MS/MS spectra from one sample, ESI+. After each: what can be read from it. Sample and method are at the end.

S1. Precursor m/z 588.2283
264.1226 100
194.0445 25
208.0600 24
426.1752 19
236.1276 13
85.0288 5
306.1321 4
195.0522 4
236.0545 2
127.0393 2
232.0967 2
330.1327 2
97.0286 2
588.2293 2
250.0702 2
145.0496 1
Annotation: C26H38NO14+; most likely C26H37NO14 as [M+H]+. No structure assigned. RT = 3.8 min.
Peaks: 588.2293 C26H38NO14+ (precursor) | 426.1752 C20H28NO9+ | 264.1226 C14H18NO4+ | 236.1276 C13H18NO3+ | 208.0600 C10H10NO4+ | 194.0445 C9H8NO4+ | 85.0288 C4H5O2+

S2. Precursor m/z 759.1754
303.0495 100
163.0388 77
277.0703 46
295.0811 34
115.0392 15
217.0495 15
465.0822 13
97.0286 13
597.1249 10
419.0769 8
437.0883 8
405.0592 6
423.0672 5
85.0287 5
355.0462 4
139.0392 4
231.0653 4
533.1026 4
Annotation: [M+H]+ of C35H34O19; a weak lead is O=C(C=Cc1ccc(O)c(O)c1)OC1C(OCC2OC(Oc3c(-c4ccc(O)c(O)c4)oc4cc(O)cc(O)c4c3=O)C(O)C(O)C2O)OCC(O)C1O or something close to it. RT = 4.2 min.
Peaks: 597.1249 C29H25O14+ | 465.0822 C24H17O10+ | 437.0883 C23H17O9+ | 419.0769 C23H15O8+ | 405.0592 C22H13O8+ | 355.0462 C18H11O8+ | 303.0495 C15H11O7+ | 295.0811 C14H15O7+ | 277.0703 C14H13O6+ | 231.0653 C13H11O4+ | 217.0495 C12H9O4+ | 163.0388 C9H7O3+ | 139.0392 C7H7O3+ | 115.0392 C5H7O3+ | 97.0286 C5H5O2+ | 85.0287 C4H5O2+

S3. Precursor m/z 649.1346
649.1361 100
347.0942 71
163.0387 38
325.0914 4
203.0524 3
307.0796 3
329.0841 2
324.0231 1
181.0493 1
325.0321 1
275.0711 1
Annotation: Ion formula C27H30NaO17+; adduct and structure open. A better scan would help confirm this. RT = 4.1 min.
Possible structures for C27H30O17 [M+Na]+ (probability): Hypoletin 8-gentiobioside, O=c1cc(-c2ccc(O)c(O)c2)oc2c(OC3OC(COC4OC(CO)C(O)C(O)C4O)C(O)C(O)C3O)c(O)cc(O)c12: 0.05 | O=c1cc(-c2cc(O)c(O)c(OC3OC(COC4OC(CO)C(O)C(O)C4O)C(O)C(O)C3O)c2)oc2cc(O)cc(O)c12: 0.03 | O=c1cc(-c2ccc(O)c(O)c2)oc2cc(OC3OC(COC4OC(CO)C(O)C(O)C4O)C(O)C(O)C3O)c(O)c(O)c12: 0.03 | 6-hydroxyluteolin 7-O-laminaribioside, O=c1cc(-c2ccc(O)c(O)c2)oc2cc(OC3OC(CO)C(O)C(OC4OC(CO)C(O)C(O)C4O)C3O)c(O)c(O)c12: 0.03 | not listed: 0.86
Peaks: 649.1361 C27H30NaO17+ (precursor) | 347.0942 C12H20NaO10+ | 307.0796 C13H16NaO7+ | 203.0524 C6H12NaO6+ | 163.0387 C9H7O3+

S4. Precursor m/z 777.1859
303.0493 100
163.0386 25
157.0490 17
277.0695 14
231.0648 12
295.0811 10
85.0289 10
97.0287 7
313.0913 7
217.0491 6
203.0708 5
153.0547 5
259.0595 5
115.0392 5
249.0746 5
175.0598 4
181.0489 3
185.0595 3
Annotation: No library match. No confident formula. By mass alone: 153.0547 C8H9O3+, 97.0287 C5H5O2+, 85.0289 C4H5O2+. RT = 4.3 min

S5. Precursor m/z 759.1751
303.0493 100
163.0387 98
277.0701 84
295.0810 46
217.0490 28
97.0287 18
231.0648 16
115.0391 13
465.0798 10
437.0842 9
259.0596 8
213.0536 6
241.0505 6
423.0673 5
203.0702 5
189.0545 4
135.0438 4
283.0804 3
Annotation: [M+H]+ of C35H34O19; a weak lead is O=C(C=Cc1ccc(O)c(O)c1)OC1C(OCC2OC(Oc3c(-c4ccc(O)c(O)c4)oc4cc(O)cc(O)c4c3=O)C(O)C(O)C2O)OCC(O)C1O or something close to it. RT = 4.3 min.
Peaks: 465.0798 C24H17O10+ | 303.0493 C15H11O7+ | 295.0810 C14H15O7+ | 277.0701 C14H13O6+ | 259.0596 C14H11O5+ | 241.0505 C14H9O4+ | 231.0648 C13H11O4+ | 217.0490 C12H9O4+ | 203.0702 C12H11O3+ | 189.0545 C11H9O3+ | 163.0387 C9H7O3+ | 115.0391 C5H7O3+ | 97.0287 C5H5O2+

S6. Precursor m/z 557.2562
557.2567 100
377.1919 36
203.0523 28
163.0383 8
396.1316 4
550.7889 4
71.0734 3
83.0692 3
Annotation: Tentative composition C25H42NaO12+. RT = 3.8 min.
Possible structures for C25H42O12 [M+Na]+ (probability): CC1=C(C=CC(C)OC2OC(CO)C(O)C(O)C2O)C(C)(C)CC(OC2OC(CO)C(O)C(O)C2O)C1: 0.11 | not listed: 0.89
Peaks: 557.2567 C25H42NaO12+ (precursor) | 377.1919 C19H30NaO6+ | 203.0523 C6H12NaO6+ | 163.0383 C9H7O3+

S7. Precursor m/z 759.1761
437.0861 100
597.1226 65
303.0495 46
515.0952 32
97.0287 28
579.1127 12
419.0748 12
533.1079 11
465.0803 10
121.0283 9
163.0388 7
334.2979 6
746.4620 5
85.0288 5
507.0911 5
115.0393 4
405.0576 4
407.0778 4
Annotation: Tentative composition C35H35O19+. A better scan would help confirm this. RT = 4.0 min.
Peaks: 597.1226 C29H25O14+ | 579.1127 C29H23O13+ | 533.1079 C28H21O11+ | 515.0952 C28H19O10+ | 507.0911 C26H19O11+ | 465.0803 C24H17O10+ | 437.0861 C23H17O9+ | 419.0748 C23H15O8+ | 303.0495 C15H11O7+ | 163.0388 C9H7O3+ | 121.0283 C7H5O2+ | 115.0393 C5H7O3+ | 97.0287 C5H5O2+ | 85.0288 C4H5O2+

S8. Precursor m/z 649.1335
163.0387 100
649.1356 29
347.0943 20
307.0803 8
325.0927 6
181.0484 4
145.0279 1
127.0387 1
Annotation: Tentative composition C27H30NaO17+. A better scan would help confirm this. RT = 4.1 min.
Possible structures for C27H30O17 [M+Na]+ (probability): Hypoletin 8-gentiobioside, O=c1cc(-c2ccc(O)c(O)c2)oc2c(OC3OC(COC4OC(CO)C(O)C(O)C4O)C(O)C(O)C3O)c(O)cc(O)c12: 0.05 | O=c1cc(-c2cc(O)c(O)c(OC3OC(COC4OC(CO)C(O)C(O)C4O)C(O)C(O)C3O)c2)oc2cc(O)cc(O)c12: 0.03 | O=c1cc(-c2ccc(O)c(O)c2)oc2cc(OC3OC(COC4OC(CO)C(O)C(O)C4O)C(O)C(O)C3O)c(O)c(O)c12: 0.03 | 6-hydroxyluteolin 7-O-laminaribioside, O=c1cc(-c2ccc(O)c(O)c2)oc2cc(OC3OC(CO)C(O)C(OC4OC(CO)C(O)C(O)C4O)C3O)c(O)c(O)c12: 0.03 | not listed: 0.86
Peaks: 649.1356 C27H30NaO17+ (precursor) | 347.0943 C12H20NaO10+ | 325.0927 C15H17O8+ | 163.0387 C9H7O3+

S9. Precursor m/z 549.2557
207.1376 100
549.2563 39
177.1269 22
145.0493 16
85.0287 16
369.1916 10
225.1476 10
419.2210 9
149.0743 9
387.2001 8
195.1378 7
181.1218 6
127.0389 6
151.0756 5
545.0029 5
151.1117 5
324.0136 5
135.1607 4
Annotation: Tentative composition C25H41O13+. RT = 4.2 min.
Peaks: 549.2563 C25H41O13+ (precursor) | 387.2001 C19H31O8+ | 369.1916 C19H29O7+ | 225.1476 C13H21O3+ | 207.1376 C13H19O2+ | 195.1378 C12H19O2+ | 181.1218 C11H17O2+ | 177.1269 C12H17O+ | 151.1117 C10H15O+ | 151.0756 C9H11O2+ | 145.0493 C6H9O4+ | 127.0389 C6H7O3+ | 85.0287 C4H5O2+

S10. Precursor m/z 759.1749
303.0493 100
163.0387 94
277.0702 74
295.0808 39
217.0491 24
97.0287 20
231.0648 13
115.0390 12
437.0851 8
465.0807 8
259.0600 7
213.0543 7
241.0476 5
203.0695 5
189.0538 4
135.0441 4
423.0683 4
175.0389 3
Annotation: [M+H]+ of C35H34O19; a weak lead is O=C(C=Cc1ccc(O)c(O)c1)OC1C(OCC2OC(Oc3c(-c4ccc(O)c(O)c4)oc4cc(O)cc(O)c4c3=O)C(O)C(O)C2O)OCC(O)C1O or something close to it. RT = 4.2 min.
Peaks: 465.0807 C24H17O10+ | 437.0851 C23H17O9+ | 303.0493 C15H11O7+ | 295.0808 C14H15O7+ | 277.0702 C14H13O6+ | 259.0600 C14H11O5+ | 231.0648 C13H11O4+ | 217.0491 C12H9O4+ | 213.0543 C13H9O3+ | 203.0695 C12H11O3+ | 163.0387 C9H7O3+ | 135.0441 C8H7O2+ | 115.0390 C5H7O3+ | 97.0287 C5H5O2+

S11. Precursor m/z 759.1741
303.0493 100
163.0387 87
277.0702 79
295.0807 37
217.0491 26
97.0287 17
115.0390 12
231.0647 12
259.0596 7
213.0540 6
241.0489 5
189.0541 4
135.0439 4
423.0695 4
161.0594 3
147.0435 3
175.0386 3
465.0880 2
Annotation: [M+H]+ of C35H34O19; a weak lead is O=C(C=Cc1ccc(O)c(O)c1)OC1C(OCC2OC(Oc3c(-c4ccc(O)c(O)c4)oc4cc(O)cc(O)c4c3=O)C(O)C(O)C2O)OCC(O)C1O or something close to it. RT = 4.2 min.
Peaks: 423.0695 C22H15O9+ | 303.0493 C15H11O7+ | 295.0807 C14H15O7+ | 277.0702 C14H13O6+ | 259.0596 C14H11O5+ | 241.0489 C14H9O4+ | 231.0647 C13H11O4+ | 217.0491 C12H9O4+ | 213.0540 C13H9O3+ | 189.0541 C11H9O3+ | 163.0387 C9H7O3+ | 135.0439 C8H7O2+ | 115.0390 C5H7O3+ | 97.0287 C5H5O2+

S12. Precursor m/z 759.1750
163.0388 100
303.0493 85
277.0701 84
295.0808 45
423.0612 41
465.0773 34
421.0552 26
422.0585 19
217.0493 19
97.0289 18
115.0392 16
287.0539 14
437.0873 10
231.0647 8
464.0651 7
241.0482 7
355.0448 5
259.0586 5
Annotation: [M+H]+ of C35H34O19; a weak lead is O=C(C=Cc1ccc(O)c(O)c1)OC1C(OCC2OC(Oc3c(-c4ccc(O)c(O)c4)oc4cc(O)cc(O)c4c3=O)C(O)C(O)C2O)OCC(O)C1O or something close to it. Likely class: Flavonoids. RT = 4.3 min.
Peaks: 437.0873 C23H17O9+ | 423.0612 C11H19O17+ | 421.0552 C22H13O9+ | 355.0448 C18H11O8+ | 303.0493 C15H11O7+ | 295.0808 C14H15O7+ | 287.0539 C15H11O6+ | 277.0701 C14H13O6+ | 231.0647 C13H11O4+ | 217.0493 C12H9O4+ | 163.0388 C9H7O3+ | 115.0392 C5H7O3+ | 97.0289 C5H5O2+

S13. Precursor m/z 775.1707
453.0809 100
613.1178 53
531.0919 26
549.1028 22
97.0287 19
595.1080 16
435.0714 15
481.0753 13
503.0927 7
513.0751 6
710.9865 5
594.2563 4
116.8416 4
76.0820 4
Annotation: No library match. No confident formula. Precursor loses C6H10O5 to 613.1178, C6H12O6 to 595.1080. By mass alone: 97.0287 C5H5O2+. RT = 3.9 min

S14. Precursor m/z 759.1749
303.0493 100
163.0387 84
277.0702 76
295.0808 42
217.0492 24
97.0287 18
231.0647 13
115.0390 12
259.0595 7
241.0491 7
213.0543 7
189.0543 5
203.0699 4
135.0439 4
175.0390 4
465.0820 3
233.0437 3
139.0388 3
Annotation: [M+H]+ of C35H34O19; a weak lead is O=C(C=Cc1ccc(O)c(O)c1)OC1C(OCC2OC(Oc3c(-c4ccc(O)c(O)c4)oc4cc(O)cc(O)c4c3=O)C(O)C(O)C2O)OCC(O)C1O or something close to it. RT = 4.2 min.
Peaks: 303.0493 C15H11O7+ | 295.0808 C14H15O7+ | 277.0702 C14H13O6+ | 259.0595 C14H11O5+ | 241.0491 C14H9O4+ | 231.0647 C13H11O4+ | 217.0492 C12H9O4+ | 213.0543 C13H9O3+ | 203.0699 C12H11O3+ | 189.0543 C11H9O3+ | 163.0387 C9H7O3+ | 115.0390 C5H7O3+ | 97.0287 C5H5O2+

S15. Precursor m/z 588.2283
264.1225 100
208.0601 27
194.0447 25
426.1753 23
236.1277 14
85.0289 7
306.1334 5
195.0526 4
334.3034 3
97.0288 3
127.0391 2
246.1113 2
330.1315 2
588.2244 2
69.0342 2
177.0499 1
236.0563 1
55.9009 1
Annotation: C26H38NO14+; most likely C26H37NO14 as [M+H]+. No structure assigned. RT = 3.8 min.
Peaks: 588.2244 C26H38NO14+ (precursor) | 426.1753 C20H28NO9+ | 306.1334 C16H20NO5+ | 264.1225 C14H18NO4+ | 236.1277 C13H18NO3+ | 208.0601 C10H10NO4+ | 194.0447 C9H8NO4+ | 85.0289 C4H5O2+

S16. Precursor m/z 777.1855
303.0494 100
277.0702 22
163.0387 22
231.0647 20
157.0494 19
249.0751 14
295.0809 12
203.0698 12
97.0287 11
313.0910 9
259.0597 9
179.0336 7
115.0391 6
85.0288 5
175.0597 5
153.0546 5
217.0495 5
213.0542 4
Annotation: Tentative composition C35H37O20+. RT = 4.2 min.
Peaks: 313.0910 C14H17O8+ | 303.0494 C15H11O7+ | 295.0809 C14H15O7+ | 277.0702 C14H13O6+ | 259.0597 C14H11O5+ | 249.0751 C13H13O5+ | 231.0647 C13H11O4+ | 217.0495 C12H9O4+ | 203.0698 C12H11O3+ | 179.0336 C9H7O4+ | 175.0597 C7H11O5+ | 163.0387 C9H7O3+ | 157.0494 C7H9O4+ | 153.0546 C8H9O3+ | 115.0391 C5H7O3+ | 97.0287 C5H5O2+ | 85.0288 C4H5O2+

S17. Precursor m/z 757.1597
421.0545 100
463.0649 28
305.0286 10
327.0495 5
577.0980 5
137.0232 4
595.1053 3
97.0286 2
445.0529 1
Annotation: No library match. Candidate ion formulas, none certain: C33H34NaO19+ (score 0.34, explains 100%); C28H38O22P+ (score 0.33, explains 100%). RT = 4.3 min

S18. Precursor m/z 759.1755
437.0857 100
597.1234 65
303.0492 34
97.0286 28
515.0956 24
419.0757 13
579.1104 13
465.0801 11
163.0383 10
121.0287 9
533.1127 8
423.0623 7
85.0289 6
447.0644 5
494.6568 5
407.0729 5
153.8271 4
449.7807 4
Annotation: C35H35O19+; most likely C35H34O19 as [M+H]+. No structure assigned. A better scan would help confirm this. RT = 4.0 min.
Peaks: 597.1234 C29H25O14+ | 533.1127 C21H25O16+ | 515.0956 C28H19O10+ | 465.0801 C24H17O10+ | 447.0644 C13H19O17+ | 437.0857 C23H17O9+ | 423.0623 C11H19O17+ | 419.0757 C23H15O8+ | 303.0492 C15H11O7+ | 163.0383 C9H7O3+ | 121.0287 C7H5O2+ | 97.0286 C5H5O2+ | 85.0289 C4H5O2+

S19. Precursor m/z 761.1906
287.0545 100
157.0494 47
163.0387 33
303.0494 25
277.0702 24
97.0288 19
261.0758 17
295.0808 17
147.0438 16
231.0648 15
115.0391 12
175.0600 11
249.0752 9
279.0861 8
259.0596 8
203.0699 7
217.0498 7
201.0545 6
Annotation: Tentative composition C35H37O19+. RT = 4.4 min.
Peaks: 303.0494 C15H11O7+ | 295.0808 C14H15O7+ | 287.0545 C15H11O6+ | 279.0861 C14H15O6+ | 277.0702 C14H13O6+ | 261.0758 C14H13O5+ | 259.0596 C14H11O5+ | 249.0752 C13H13O5+ | 231.0648 C13H11O4+ | 217.0498 C12H9O4+ | 203.0699 C12H11O3+ | 201.0545 C12H9O3+ | 175.0600 C7H11O5+ | 163.0387 C9H7O3+ | 157.0494 C7H9O4+ | 147.0438 C9H7O2+ | 115.0391 C5H7O3+ | 97.0288 C5H5O2+

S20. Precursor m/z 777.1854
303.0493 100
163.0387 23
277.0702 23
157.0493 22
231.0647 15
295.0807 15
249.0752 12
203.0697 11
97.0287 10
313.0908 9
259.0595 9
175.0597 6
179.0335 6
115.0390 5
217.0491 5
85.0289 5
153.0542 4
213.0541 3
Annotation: Tentative composition C35H37O20+. RT = 4.3 min.
Peaks: 313.0908 C14H17O8+ | 303.0493 C15H11O7+ | 295.0807 C14H15O7+ | 277.0702 C14H13O6+ | 259.0595 C14H11O5+ | 249.0752 C13H13O5+ | 231.0647 C13H11O4+ | 217.0491 C12H9O4+ | 203.0697 C12H11O3+ | 179.0335 C9H7O4+ | 175.0597 C7H11O5+ | 163.0387 C9H7O3+ | 157.0493 C7H9O4+ | 115.0390 C5H7O3+ | 97.0287 C5H5O2+ | 85.0289 C4H5O2+

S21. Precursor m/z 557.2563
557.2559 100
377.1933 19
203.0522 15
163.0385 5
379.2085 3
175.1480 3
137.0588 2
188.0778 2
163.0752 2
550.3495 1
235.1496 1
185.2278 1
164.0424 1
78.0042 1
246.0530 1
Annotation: [M+Na]+ of C25H42O12; a weak lead is CC1=C(C=CC(C)OC2OC(CO)C(O)C(O)C2O)C(C)(C)CC(OC2OC(CO)C(O)C(O)C2O)C1 or something close to it. RT = 3.9 min.
Possible structures for C25H42O12 [M+Na]+ (probability): CC1=C(C=CC(C)OC2OC(CO)C(O)C(O)C2O)C(C)(C)CC(OC2OC(CO)C(O)C(O)C2O)C1: 0.58 | not listed: 0.42
Peaks: 557.2559 C25H42NaO12+ (precursor) | 379.2085 C19H32NaO6+ | 377.1933 C19H30NaO6+ | 203.0522 C6H12NaO6+ | 175.1480 C13H19+ | 163.0752 C10H11O2+ | 163.0385 C9H7O3+

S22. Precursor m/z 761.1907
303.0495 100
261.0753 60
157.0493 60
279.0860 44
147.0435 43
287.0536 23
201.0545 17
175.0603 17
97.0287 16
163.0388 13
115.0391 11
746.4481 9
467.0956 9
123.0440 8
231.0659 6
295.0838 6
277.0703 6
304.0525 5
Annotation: Tentative composition C35H37O19+. RT = 4.4 min.
Peaks: 467.0956 C24H19O10+ | 303.0495 C15H11O7+ | 279.0860 C14H15O6+ | 277.0703 C14H13O6+ | 261.0753 C14H13O5+ | 231.0659 C13H11O4+ | 201.0545 C12H9O3+ | 175.0603 C7H11O5+ | 163.0388 C9H7O3+ | 157.0493 C7H9O4+ | 147.0435 C9H7O2+ | 123.0440 C7H7O2+ | 115.0391 C5H7O3+ | 97.0287 C5H5O2+

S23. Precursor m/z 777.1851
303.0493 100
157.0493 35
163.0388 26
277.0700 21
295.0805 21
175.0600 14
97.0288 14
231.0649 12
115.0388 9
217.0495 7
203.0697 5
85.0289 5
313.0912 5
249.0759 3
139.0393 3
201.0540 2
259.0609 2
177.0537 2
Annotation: Tentative composition C35H37O20+. Likely class: Flavonoids. RT = 4.2 min.
Peaks: 313.0912 C14H17O8+ | 303.0493 C15H11O7+ | 295.0805 C14H15O7+ | 277.0700 C14H13O6+ | 231.0649 C13H11O4+ | 217.0495 C12H9O4+ | 203.0697 C12H11O3+ | 175.0600 C7H11O5+ | 163.0388 C9H7O3+ | 157.0493 C7H9O4+ | 115.0388 C5H7O3+ | 97.0288 C5H5O2+ | 85.0289 C4H5O2+

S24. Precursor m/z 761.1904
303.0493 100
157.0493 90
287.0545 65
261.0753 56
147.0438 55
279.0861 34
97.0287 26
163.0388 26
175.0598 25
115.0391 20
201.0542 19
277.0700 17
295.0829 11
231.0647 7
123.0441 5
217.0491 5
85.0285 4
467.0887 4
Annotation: Tentative composition C35H37O19+. RT = 4.3 min.
Peaks: 303.0493 C15H11O7+ | 295.0829 C14H15O7+ | 287.0545 C15H11O6+ | 279.0861 C14H15O6+ | 277.0700 C14H13O6+ | 261.0753 C14H13O5+ | 231.0647 C13H11O4+ | 217.0491 C12H9O4+ | 201.0542 C12H9O3+ | 175.0598 C7H11O5+ | 163.0388 C9H7O3+ | 157.0493 C7H9O4+ | 147.0438 C9H7O2+ | 123.0441 C7H7O2+ | 115.0391 C5H7O3+ | 97.0287 C5H5O2+

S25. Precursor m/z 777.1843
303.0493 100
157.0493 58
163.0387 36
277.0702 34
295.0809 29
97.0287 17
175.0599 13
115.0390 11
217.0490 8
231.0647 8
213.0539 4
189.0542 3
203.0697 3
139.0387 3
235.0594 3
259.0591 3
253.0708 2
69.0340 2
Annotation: Tentative composition C35H37O20+. RT = 4.2 min.
Peaks: 303.0493 C15H11O7+ | 295.0809 C14H15O7+ | 277.0702 C14H13O6+ | 231.0647 C13H11O4+ | 217.0490 C12H9O4+ | 213.0539 C13H9O3+ | 175.0599 C7H11O5+ | 163.0387 C9H7O3+ | 157.0493 C7H9O4+ | 115.0390 C5H7O3+ | 97.0287 C5H5O2+

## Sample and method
Sample origin: Actaea racemosa
MS platform: Orbitrap Fusion
Sample: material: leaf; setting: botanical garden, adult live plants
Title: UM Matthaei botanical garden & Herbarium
Tags: Plant peptides
